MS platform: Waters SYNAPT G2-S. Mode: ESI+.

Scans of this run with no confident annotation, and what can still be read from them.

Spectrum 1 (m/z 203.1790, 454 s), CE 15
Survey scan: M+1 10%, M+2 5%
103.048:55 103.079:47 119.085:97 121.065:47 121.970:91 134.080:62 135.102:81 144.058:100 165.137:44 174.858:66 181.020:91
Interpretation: Ion formula C15H23+; adduct and structure open. A better scan would help confirm this. Some main peaks are unassigned, so the spectrum may be mixed.

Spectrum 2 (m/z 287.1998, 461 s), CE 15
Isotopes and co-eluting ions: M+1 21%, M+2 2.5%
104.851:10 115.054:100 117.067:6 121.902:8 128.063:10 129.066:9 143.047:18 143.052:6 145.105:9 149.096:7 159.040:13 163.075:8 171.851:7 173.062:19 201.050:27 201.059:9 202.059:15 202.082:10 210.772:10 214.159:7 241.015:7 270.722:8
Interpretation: Best ion formula, uncertain: C19H27O2+.

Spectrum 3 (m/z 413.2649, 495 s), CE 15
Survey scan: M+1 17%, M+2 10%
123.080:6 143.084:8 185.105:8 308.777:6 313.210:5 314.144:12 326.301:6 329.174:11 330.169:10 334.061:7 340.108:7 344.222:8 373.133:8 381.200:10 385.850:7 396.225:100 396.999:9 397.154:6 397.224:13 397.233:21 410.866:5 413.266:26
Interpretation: Ranked ion formulas (unconfirmed): C21H37N2O6+, score 0.10. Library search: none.

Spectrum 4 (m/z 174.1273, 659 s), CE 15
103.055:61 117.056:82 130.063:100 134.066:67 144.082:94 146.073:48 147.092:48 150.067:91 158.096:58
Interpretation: C12H16N+; most likely C12H15N as [M+H]+. No structure assigned. The spectrum may be mixed.

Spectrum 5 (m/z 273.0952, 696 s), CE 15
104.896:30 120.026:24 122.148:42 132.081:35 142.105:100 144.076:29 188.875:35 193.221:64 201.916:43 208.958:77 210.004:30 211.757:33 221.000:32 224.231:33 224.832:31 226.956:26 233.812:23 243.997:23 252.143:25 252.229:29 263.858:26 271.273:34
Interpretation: Fragments with one fitting formula: 144.076 C5H10N3O2+. No confident formula. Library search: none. The spectrum may be mixed.

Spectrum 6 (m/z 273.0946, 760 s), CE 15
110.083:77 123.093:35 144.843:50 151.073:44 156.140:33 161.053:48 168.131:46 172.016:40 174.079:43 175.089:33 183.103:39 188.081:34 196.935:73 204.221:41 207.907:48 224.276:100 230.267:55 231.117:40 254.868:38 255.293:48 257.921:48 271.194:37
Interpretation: No confident formula. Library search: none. The spectrum may be mixed.

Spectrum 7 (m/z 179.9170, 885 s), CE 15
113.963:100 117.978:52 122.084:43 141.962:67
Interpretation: Best ion formula, uncertain: C3BrN3Na+. Some main peaks are unassigned, so the spectrum may be mixed. The spectrum may be mixed.
